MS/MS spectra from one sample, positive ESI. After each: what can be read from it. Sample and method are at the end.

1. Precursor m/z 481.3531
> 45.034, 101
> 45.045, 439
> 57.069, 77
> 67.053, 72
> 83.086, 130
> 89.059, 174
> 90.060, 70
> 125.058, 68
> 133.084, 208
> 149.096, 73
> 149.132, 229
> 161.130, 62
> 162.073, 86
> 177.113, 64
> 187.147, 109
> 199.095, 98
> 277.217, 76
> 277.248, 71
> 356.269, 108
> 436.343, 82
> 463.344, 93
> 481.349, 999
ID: Mass differences fit H2O to 463.344. Small ions: 149.132 C11H17+, 89.059 C4H9O2+, 83.086 C6H11+, 57.069 C4H9+, 45.034 C2H5O+. Possible markers: 89.059 (polyethylene glycol unit). Observed at 75 s.

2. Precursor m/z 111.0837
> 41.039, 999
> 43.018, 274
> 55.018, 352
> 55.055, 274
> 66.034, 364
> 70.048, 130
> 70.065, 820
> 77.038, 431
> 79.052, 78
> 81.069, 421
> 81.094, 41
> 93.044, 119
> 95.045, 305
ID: Unknown. Observed at 89 s.

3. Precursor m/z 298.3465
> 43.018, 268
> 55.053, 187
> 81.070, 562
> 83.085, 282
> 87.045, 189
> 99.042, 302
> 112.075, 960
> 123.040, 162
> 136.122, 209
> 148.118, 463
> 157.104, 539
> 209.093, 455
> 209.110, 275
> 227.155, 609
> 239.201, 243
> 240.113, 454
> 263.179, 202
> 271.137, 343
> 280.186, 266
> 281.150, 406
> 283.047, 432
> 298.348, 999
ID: Tentative composition C20H44N+. Some main peaks are unassigned, so the spectrum may be mixed. Observed at 92 s.

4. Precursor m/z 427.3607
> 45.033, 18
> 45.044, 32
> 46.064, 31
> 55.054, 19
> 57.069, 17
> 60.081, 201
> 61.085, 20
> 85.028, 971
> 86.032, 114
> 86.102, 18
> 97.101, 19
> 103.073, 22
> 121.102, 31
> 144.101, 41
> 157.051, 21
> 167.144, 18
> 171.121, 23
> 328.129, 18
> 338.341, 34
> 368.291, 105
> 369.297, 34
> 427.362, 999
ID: Small ions: 85.028 C4H5O2+, 60.081 C3H10N+. Possible markers: 85.028 (the acylcarnitine marker). Observed at 172 s.

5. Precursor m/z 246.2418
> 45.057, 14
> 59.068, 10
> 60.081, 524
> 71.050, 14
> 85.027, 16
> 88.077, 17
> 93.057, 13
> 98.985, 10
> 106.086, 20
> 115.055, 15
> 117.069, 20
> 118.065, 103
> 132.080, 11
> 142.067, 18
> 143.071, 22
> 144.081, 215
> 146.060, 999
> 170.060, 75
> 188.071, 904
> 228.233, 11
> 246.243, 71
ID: Tentative composition C14H32NO2+. This spectrum alone may not be enough to confirm it. Some main peaks are unassigned, so the spectrum may be mixed. Observed at 341 s.

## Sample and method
Organism or sample type: Homo sapiens
Mass spectrometer: 6545 Q-TOF LC/MS
Dose: 2 uL injection
Study: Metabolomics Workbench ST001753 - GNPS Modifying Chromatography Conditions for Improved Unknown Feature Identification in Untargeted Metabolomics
